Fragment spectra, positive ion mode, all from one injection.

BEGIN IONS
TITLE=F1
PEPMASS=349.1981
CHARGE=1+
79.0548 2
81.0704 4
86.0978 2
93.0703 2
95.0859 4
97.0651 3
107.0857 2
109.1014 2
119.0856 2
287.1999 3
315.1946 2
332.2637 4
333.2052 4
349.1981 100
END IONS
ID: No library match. No formula scored well. Low-mass fragments fit 119.0856 C9H11+, 109.1014 C8H13+, 107.0857 C8H11+, 97.0651 C6H9O+, 95.0859 C7H11+, 93.0703 C7H9+, 81.0704 C6H9+, 79.0548 C6H7+. Observed at 4.5 min.

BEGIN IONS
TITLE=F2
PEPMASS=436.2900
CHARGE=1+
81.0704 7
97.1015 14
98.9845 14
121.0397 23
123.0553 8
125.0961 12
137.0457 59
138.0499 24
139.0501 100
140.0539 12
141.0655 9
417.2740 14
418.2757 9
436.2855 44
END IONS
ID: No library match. No formula scored well. Low-mass fragments fit 141.0655 C6H9N2O2+, 139.0501 C6H7N2O2+, 97.1015 C7H13+, 81.0704 C6H9+. Observed at 4.5 min.

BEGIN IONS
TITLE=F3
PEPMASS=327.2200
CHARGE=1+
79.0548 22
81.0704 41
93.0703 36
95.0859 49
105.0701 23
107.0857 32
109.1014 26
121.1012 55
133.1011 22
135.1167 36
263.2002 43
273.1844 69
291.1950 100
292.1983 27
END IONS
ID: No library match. No formula scored well. Low-mass fragments fit 135.1167 C10H15+, 133.1011 C10H13+, 121.1012 C9H13+, 109.1014 C8H13+, 107.0857 C8H11+, 105.0701 C8H9+, 95.0859 C7H11+, 93.0703 C7H9+, 81.0704 C6H9+, 79.0548 C6H7+. Observed at 4.5 min.

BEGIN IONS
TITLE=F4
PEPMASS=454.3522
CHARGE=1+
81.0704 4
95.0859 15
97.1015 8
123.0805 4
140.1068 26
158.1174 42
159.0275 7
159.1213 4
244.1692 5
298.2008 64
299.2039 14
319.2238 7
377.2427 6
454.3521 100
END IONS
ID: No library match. Tentative formulas, best first: C26H48NO5+ 0.77. Under C26H48NO5+: assigned ions: 298.2008 C16H28NO4+, 244.1692 C16H22NO+, 158.1174 C8H16NO2+, 140.1068 C8H14NO+, 123.0805 C8H11O+, 97.1015 C7H13+, 95.0859 C7H11+, 81.0704 C6H9+. Observed at 4.5 min.

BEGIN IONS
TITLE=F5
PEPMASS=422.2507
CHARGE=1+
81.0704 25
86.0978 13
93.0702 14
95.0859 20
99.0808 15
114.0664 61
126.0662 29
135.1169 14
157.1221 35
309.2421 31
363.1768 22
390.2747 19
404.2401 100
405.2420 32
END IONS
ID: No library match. No formula scored well. Neutral losses: H2O to 404.2401, C3H9N to 363.1768. Low-mass fragments fit 135.1169 C10H15+, 126.0662 C5H8N3O+, 99.0808 C6H11O+, 95.0859 C7H11+, 93.0702 C7H9+, 81.0704 C6H9+. Observed at 4.5 min.

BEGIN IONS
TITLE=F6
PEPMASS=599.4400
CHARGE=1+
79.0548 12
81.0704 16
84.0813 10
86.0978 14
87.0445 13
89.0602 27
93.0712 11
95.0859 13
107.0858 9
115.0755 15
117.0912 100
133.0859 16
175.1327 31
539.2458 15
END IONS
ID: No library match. No formula scored well. Low-mass fragments fit 107.0858 C8H11+, 95.0859 C7H11+, 89.0602 C4H9O2+, 87.0445 C4H7O2+, 84.0813 C5H10N+, 81.0704 C6H9+, 79.0548 C6H7+. Observed at 4.5 min.

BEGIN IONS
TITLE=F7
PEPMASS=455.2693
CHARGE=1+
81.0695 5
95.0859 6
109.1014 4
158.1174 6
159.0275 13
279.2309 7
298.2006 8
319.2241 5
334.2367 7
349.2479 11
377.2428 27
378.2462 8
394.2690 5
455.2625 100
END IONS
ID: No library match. No formula scored well. Low-mass fragments fit 109.1014 C8H13+, 95.0859 C7H11+, 81.0695 C6H9+. Observed at 4.5 min.

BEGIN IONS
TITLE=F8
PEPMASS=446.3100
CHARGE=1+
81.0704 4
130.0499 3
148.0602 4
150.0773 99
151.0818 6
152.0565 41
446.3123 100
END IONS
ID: C23H44NO7+; most likely C23H43NO7 as [M+H]+. No structure assigned. Likely class: Carboxylic acids and derivatives. A better scan would help confirm this. Observed at 4.5 min.
Candidates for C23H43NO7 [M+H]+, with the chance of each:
CCCCCCCCC(O)C(O)CCCCCCCC(=O)NC(CCC(=O)O)C(=O)O (in silico): 5%
O=C(O)CCC(NC(=O)CC(O)CCCCCCCCCCCCCCCO)C(=O)O (in silico): 4%
CCCCCC(OC(=O)CCC(N)C(=O)O)C(O)CCCCCCCCCCC(=O)O: 4%
other: 87%
Peak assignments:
148.0602: C5H10NO4+
150.0773: C5H12NO4+
152.0565: C4H10NO5+
446.3123: C23H44NO7+ precursor

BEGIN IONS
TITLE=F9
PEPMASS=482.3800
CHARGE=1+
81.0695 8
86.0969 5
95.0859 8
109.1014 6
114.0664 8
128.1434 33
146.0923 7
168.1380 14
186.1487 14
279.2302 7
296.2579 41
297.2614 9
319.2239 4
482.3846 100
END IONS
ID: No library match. No formula scored well. Low-mass fragments fit 146.0923 C5H12N3O2+, 128.1434 C8H18N+, 109.1014 C8H13+, 95.0859 C7H11+, 86.0969 C5H12N+, 81.0695 C6H9+. Observed at 4.5 min.

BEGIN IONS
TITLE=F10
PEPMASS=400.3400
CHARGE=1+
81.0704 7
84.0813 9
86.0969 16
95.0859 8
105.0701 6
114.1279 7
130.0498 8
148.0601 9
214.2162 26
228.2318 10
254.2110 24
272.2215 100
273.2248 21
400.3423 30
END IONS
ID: Best ion formula, uncertain: C23H46NO4+. A better scan would help confirm this. Observed at 4.5 min.
Peak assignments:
81.0704: C6H9+
84.0813: C5H10N+
86.0969: C5H12N+
95.0859: C7H11+
105.0701: C8H9+
114.1279: C7H16N+
130.0498: C5H8NO3+
148.0601: C5H10NO4+
214.2162: C13H28NO+
228.2318: C14H30NO+
254.2110: C15H28NO2+
272.2215: C15H30NO3+
400.3423: C23H46NO4+ precursor

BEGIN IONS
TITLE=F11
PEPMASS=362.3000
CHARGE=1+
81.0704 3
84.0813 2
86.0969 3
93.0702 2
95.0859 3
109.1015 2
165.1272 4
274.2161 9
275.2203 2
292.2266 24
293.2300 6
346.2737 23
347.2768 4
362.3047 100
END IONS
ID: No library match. No formula scored well. Low-mass fragments fit 109.1015 C8H13+, 95.0859 C7H11+, 93.0702 C7H9+, 86.0969 C5H12N+, 84.0813 C5H10N+, 81.0704 C6H9+. Observed at 4.5 min.

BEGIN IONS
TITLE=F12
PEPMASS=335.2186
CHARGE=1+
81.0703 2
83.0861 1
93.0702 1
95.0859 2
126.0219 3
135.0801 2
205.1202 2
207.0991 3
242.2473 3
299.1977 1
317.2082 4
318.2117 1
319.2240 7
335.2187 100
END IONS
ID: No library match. No formula scored well. Neutral losses: H2O to 317.2082, 2 H2O to 299.1977. Low-mass fragments fit 95.0859 C7H11+, 93.0702 C7H9+, 83.0861 C6H11+, 81.0703 C6H9+. Observed at 4.5 min.

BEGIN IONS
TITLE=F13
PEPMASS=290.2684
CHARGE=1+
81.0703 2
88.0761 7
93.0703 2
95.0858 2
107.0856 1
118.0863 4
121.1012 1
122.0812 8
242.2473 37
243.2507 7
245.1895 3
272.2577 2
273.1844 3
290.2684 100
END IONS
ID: C16H36NO3+; most likely C16H35NO3 as [M+H]+. No structure assigned. Likely class: Organonitrogen compounds. Observed at 4.5 min.
Candidates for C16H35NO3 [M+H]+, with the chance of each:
N,N-bis(2-hydroxyethyl)dodecan-1-amine oxide, CCCCCCCCCCCC[N+]([O-])(CCO)CCO: 46%
other: 54%
Peak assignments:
81.0703: C6H9+
88.0761: C4H10NO+
93.0703: C7H9+
95.0858: C7H11+
118.0863: C5H12NO2+
122.0812: C4H12NO3+
242.2473: C15H32NO+ loss of CH4O2
272.2577: C16H34NO2+ loss of H2O
290.2684: C16H36NO3+ precursor

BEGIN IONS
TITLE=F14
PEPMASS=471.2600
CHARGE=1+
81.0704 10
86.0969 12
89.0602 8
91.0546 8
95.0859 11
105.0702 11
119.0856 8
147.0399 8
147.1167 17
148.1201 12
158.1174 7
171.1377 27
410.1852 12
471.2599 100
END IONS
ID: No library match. Tentative formulas, best first: C25H35N4O5+ 0.13. Low-mass fragments fit 147.1167 C11H15+, 119.0856 C9H11+, 105.0702 C8H9+, 95.0859 C7H11+, 91.0546 C7H7+, 89.0602 C4H9O2+, 86.0969 C5H12N+, 81.0704 C6H9+. Observed at 4.6 min.

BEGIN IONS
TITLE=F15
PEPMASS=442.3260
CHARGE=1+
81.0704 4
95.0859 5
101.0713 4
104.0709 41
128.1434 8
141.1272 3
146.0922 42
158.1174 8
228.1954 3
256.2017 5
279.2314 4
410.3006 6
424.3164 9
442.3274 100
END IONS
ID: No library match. Tentative formulas, best first: C23H44N3O5+ 0.78. The first would be C23H43N3O5 as [M+H]+. Under C23H44N3O5+: assigned ions: 424.3164 C23H42N3O4+, 410.3006 C22H40N3O4+, 279.2314 C18H31O2+, 256.2017 C13H26N3O2+, 228.1954 C13H26NO2+, 158.1174 C8H16NO2+, 146.0922 C5H12N3O2+, 141.1272 C9H17O+, 128.1434 C8H18N+, 104.0709 C4H10NO2+, 101.0713 C4H9N2O+, 95.0859 C7H11+, 81.0704 C6H9+. Neutral losses: H2O to 424.3164, CH4O to 410.3006. Observed at 4.6 min.

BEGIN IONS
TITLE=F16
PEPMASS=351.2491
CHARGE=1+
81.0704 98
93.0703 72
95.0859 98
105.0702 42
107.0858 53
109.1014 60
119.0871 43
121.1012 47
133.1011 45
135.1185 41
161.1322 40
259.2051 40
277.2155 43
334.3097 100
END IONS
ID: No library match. No formula scored well. Low-mass fragments fit 133.1011 C10H13+, 121.1012 C9H13+, 109.1014 C8H13+, 107.0858 C8H11+, 105.0702 C8H9+, 95.0859 C7H11+, 93.0703 C7H9+, 81.0704 C6H9+. Observed at 4.6 min.

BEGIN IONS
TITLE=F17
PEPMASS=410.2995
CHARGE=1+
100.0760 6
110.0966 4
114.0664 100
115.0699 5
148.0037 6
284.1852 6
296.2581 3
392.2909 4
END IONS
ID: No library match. Tentative formulas, best first: C22H40N3O4+ 0.82. The first would be C22H39N3O4 as [M+H]+. Under C22H40N3O4+: main product ions: 284.1852 C15H26NO4+, 114.0664 C4H8N3O+, 110.0966 C7H12N+, 100.0760 C5H10NO+. Observed at 4.6 min.

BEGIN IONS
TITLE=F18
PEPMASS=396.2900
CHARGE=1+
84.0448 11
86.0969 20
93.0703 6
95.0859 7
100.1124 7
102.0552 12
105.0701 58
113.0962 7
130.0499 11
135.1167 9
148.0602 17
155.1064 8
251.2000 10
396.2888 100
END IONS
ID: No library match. Tentative formulas, best first: C26H38NO2+ 0.50. Under C26H38NO2+: fragment formulas: 251.2000 C16H27O2+, 155.1064 C9H15O2+, 135.1167 C10H15+, 113.0962 C7H13O+, 105.0701 C8H9+, 102.0552 C4H8NO2+, 100.1124 C6H14N+, 95.0859 C7H11+, 93.0703 C7H9+, 86.0969 C5H12N+, 84.0448 C4H6NO+. Observed at 4.6 min.

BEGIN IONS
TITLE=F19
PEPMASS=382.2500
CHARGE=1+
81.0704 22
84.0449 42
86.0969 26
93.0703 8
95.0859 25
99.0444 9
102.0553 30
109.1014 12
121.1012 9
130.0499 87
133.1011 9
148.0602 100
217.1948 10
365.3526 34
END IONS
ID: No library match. No formula scored well. Low-mass fragments fit 133.1011 C10H13+, 130.0499 C5H8NO3+, 121.1012 C9H13+, 109.1014 C8H13+, 102.0553 C4H8NO2+, 99.0444 C5H7O2+, 95.0859 C7H11+, 93.0703 C7H9+, 86.0969 C5H12N+, 84.0449 C4H6NO+, 81.0704 C6H9+. Observed at 4.6 min.

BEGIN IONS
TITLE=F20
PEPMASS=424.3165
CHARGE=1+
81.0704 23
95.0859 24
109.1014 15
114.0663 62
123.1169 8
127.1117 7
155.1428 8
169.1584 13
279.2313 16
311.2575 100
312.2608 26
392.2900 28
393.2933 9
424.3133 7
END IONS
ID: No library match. Tentative formulas, best first: C23H42N3O4+ 0.41. Neutral losses: CH4O to 392.2900. Low-mass fragments fit 123.1169 C9H15+, 109.1014 C8H13+, 95.0859 C7H11+, 81.0704 C6H9+. Observed at 4.6 min.

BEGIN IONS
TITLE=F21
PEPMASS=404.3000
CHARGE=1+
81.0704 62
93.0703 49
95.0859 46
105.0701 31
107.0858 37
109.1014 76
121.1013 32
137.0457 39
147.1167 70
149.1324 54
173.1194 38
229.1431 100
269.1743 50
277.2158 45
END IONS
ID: Best ion formula, uncertain: C21H42NO6+. A better scan would help confirm this. Observed at 4.6 min.
Peak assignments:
81.0704: C6H9+
93.0703: C7H9+
95.0859: C7H11+
105.0701: C8H9+
107.0858: C8H11+
109.1014: C8H13+
121.1013: C9H13+
147.1167: C11H15+
149.1324: C11H17+
173.1194: C12H15N+•
229.1431: C12H21O4+
277.2158: C18H29O2+

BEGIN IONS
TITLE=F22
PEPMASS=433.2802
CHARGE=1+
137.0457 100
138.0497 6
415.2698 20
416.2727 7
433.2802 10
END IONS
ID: Best ion formula, uncertain: C23H37N4O4+. Observed at 4.6 min.
Peak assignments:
137.0457: C5H5N4O+
415.2698: C23H35N4O3+ loss of H2O
433.2802: C23H37N4O4+ precursor

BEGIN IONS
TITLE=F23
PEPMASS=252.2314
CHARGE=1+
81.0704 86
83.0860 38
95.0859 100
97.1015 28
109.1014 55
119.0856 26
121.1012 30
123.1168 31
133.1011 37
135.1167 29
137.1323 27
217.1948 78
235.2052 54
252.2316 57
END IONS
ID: Tentatively the lipid FA 16:2 amide (C16H29NO, [M+H]+). Observed at 4.6 min.
Peak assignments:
81.0704: C6H9+
83.0860: C6H11+
95.0859: C7H11+
97.1015: C7H13+
109.1014: C8H13+
119.0856: C9H11+
121.1012: C9H13+
123.1168: C9H15+
133.1011: C10H13+
135.1167: C10H15+
137.1323: C10H17+
217.1948: C16H25+ loss of H2O + NH3
235.2052: C16H27O+ loss of NH3
252.2316: C16H30NO+ precursor

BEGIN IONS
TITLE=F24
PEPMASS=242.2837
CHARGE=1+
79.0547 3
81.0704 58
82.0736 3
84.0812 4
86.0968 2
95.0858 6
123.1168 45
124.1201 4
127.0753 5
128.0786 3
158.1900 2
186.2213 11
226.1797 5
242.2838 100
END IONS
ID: Composition C16H36N+; not identified further. Observed at 4.7 min.

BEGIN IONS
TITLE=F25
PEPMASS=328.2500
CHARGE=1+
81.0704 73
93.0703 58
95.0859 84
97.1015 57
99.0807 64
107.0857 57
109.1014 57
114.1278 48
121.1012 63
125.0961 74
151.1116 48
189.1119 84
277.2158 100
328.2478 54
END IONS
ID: Composition C18H34NO4+; not identified further. Observed at 4.7 min.
Peak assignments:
81.0704: C6H9+
93.0703: C7H9+
95.0859: C7H11+
97.1015: C7H13+
99.0807: C6H11O+
107.0857: C8H11+
109.1014: C8H13+
121.1012: C9H13+
125.0961: C8H13O+
151.1116: C10H15O+
189.1119: C9H17O4+
328.2478: C18H34NO4+ precursor

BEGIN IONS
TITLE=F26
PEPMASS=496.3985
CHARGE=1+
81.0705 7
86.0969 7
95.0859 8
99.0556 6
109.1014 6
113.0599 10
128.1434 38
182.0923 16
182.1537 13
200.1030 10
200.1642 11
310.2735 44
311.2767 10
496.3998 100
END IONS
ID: Best ion formula, uncertain: C29H54NO5+. Observed at 4.7 min.
Peak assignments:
81.0705: C6H9+
86.0969: C5H12N+
95.0859: C7H11+
109.1014: C8H13+
113.0599: C6H9O2+
128.1434: C8H18N+
182.1537: C11H20NO+
200.1642: C11H22NO2+
310.2735: C19H36NO2+
496.3998: C29H54NO5+ precursor

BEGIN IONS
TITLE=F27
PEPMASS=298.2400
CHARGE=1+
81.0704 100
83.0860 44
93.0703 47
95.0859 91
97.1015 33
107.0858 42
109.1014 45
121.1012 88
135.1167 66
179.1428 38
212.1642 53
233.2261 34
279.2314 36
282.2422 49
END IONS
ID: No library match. No formula scored well. Low-mass fragments fit 97.1015 C7H13+, 95.0859 C7H11+, 93.0703 C7H9+, 83.0860 C6H11+, 81.0704 C6H9+. Observed at 4.7 min.

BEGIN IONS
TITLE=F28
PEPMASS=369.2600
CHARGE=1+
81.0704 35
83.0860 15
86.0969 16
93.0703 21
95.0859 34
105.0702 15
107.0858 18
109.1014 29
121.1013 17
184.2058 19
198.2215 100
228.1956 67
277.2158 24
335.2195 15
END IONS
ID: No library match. No formula scored well. Low-mass fragments fit 121.1013 C9H13+, 109.1014 C8H13+, 107.0858 C8H11+, 105.0702 C8H9+, 95.0859 C7H11+, 93.0703 C7H9+, 86.0969 C5H12N+, 83.0860 C6H11+, 81.0704 C6H9+. Observed at 4.7 min.

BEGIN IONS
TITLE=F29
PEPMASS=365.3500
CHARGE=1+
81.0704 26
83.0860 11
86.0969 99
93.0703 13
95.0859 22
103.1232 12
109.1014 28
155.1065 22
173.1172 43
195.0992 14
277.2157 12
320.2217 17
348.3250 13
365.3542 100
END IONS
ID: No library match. No formula scored well. Neutral losses: NH3 to 348.3250. Low-mass fragments fit 109.1014 C8H13+, 103.1232 C5H15N2+, 95.0859 C7H11+, 93.0703 C7H9+, 86.0969 C5H12N+, 83.0860 C6H11+, 81.0704 C6H9+. Observed at 4.7 min.

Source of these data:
Sample origin: Homo sapiens
MS platform: Q Exactive
Preparation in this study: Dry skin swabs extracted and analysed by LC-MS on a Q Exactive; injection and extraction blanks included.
Clinical group: post rupture
Time: 16 days since placement
Material: skin swab, left hip (dry swab)
Dataset: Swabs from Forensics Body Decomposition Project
